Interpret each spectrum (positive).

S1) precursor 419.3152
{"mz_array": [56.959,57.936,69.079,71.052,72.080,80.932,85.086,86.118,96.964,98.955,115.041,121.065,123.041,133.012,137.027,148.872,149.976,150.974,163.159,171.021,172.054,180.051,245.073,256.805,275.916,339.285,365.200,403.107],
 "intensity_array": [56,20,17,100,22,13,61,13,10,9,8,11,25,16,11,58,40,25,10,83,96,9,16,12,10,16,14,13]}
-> No formula scored well. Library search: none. RT 28.9 min.

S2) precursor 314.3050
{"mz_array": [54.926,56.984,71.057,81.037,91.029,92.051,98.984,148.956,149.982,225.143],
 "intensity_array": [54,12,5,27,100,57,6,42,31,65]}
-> Ion formula probably C19H40NO2+. Much of the strong signal is not assigned to this ion. RT 28.9 min.

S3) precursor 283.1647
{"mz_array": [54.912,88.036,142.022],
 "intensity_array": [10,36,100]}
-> Ion formula probably C14H23N2O4+. A better scan would help confirm this. Much of the strong signal is not assigned to this ion. RT 28.9 min.

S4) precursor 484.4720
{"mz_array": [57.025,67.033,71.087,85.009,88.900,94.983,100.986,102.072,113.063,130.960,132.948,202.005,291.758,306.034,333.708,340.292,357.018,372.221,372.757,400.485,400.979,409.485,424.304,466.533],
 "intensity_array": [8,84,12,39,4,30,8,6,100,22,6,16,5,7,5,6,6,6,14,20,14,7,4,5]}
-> Ion formula probably C30H62NO3+. Much of the strong signal is not assigned to this ion. RT 28.9 min.

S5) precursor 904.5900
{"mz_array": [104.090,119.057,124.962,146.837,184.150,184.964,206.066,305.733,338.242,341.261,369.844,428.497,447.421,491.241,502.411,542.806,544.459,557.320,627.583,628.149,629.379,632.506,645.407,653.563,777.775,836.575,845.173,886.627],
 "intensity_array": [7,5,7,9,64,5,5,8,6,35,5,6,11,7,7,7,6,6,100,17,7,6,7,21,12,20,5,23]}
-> Ion formula probably C47H87NO13P+. A better scan would help confirm this. RT 28.9 min.

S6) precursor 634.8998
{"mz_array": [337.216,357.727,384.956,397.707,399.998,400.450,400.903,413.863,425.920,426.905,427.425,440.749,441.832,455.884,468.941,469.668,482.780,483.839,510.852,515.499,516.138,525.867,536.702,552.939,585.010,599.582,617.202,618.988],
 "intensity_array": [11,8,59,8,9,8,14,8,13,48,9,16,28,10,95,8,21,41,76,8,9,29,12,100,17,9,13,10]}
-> Reads as inorganic or metal-containing ion. Estimated probability 0.65. RT 28.9 min.

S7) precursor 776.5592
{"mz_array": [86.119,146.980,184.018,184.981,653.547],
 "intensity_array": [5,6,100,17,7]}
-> Ion formula probably C45H79NO7P+. A better scan would help confirm this. Much of the strong signal is not assigned to this ion. RT 28.9 min.

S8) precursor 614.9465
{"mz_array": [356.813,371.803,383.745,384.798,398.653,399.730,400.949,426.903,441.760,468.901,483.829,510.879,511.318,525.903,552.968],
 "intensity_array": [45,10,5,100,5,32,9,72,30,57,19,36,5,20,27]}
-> Reads as inorganic or metal-containing ion. Estimated probability 0.65. RT 28.9 min.

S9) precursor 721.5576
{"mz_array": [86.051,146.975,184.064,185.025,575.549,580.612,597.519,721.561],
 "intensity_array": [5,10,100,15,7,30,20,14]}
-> [M+NH4]+ of C39H75O8P; a weak lead is 1-palmitoyl-2-oleoyl-glycero-3-phosphoethanol, CCCCCCCCC=CCCCCCCCC(=O)OC(COC(=O)CCCCCCCCCCCCCCC)COP(=O)(O)OCC or something close to it. The selected precursor is its M+1 isotope peak. Estimated probability 0.59. RT 28.9 min.

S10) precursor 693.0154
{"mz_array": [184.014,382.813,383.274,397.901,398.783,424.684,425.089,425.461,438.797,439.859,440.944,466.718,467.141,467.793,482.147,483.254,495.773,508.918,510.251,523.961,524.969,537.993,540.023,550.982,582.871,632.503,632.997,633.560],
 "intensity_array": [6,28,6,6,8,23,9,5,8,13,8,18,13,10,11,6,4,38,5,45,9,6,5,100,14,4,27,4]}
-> Reads as inorganic or metal-containing ion. Estimated probability 0.65. RT 28.9 min.

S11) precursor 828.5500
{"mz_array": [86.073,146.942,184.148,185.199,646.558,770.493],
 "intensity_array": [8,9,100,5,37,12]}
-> Ion formula probably C46H80NNaO8P+. This ion alone may not settle the call. Much of the strong signal is not assigned to this ion. RT 29.0 min.

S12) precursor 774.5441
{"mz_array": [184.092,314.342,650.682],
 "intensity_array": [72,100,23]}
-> Ion formula probably C43H78NNaO7P+. RT 29.0 min.
Peaks: 314.342 C20H44NO+

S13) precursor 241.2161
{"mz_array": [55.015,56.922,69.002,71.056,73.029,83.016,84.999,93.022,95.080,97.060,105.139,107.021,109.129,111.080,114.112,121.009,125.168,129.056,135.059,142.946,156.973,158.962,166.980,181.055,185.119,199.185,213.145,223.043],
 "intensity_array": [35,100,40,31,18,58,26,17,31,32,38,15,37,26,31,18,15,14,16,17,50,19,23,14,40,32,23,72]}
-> Ion formula probably C15H29O2+. Much of the strong signal is not assigned to this ion. RT 29.0 min.

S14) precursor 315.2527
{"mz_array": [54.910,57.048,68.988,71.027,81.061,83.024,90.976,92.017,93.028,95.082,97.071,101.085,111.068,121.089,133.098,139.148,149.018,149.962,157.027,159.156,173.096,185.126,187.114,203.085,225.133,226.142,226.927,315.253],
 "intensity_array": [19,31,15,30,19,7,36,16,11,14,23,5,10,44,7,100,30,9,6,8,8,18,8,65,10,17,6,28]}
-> Ion formula probably C18H35O4+. Much of the strong signal is not assigned to this ion. RT 29.0 min.

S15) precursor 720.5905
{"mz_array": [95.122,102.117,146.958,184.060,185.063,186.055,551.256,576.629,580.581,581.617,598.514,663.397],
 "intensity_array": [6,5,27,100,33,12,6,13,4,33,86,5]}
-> Ion formula probably C40H83NO7P+. A better scan would help confirm this. RT 29.0 min.

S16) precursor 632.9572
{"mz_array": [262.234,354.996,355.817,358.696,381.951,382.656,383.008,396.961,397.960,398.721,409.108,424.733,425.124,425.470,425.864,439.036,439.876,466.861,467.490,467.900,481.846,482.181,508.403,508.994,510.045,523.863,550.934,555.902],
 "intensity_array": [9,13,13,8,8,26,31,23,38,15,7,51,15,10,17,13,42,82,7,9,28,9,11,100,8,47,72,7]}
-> Reads as inorganic or metal-containing ion. Estimated probability 0.65. RT 29.0 min.

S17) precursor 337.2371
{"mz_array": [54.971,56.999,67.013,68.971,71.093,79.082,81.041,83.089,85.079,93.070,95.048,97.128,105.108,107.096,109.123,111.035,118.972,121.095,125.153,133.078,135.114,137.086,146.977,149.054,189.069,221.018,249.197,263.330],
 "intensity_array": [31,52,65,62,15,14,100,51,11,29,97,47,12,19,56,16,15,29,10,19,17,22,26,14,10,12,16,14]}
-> Ion formula probably C20H33O4+. Much of the strong signal is not assigned to this ion. RT 29.0 min.

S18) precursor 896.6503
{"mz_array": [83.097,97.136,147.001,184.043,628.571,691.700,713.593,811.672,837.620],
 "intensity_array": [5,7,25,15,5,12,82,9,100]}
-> Ion formula probably C52H92NNaO7P+. A better scan would help confirm this. RT 29.0 min.

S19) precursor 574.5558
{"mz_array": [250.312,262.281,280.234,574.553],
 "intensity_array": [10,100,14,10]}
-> Composition C38H72NO2+; not identified further. A better scan would help confirm this. Much of the strong signal is not assigned to this ion. RT 29.0 min.

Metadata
Source: Homo sapiens
Mass spectrometer: Orbitrap Eclipse
Preparation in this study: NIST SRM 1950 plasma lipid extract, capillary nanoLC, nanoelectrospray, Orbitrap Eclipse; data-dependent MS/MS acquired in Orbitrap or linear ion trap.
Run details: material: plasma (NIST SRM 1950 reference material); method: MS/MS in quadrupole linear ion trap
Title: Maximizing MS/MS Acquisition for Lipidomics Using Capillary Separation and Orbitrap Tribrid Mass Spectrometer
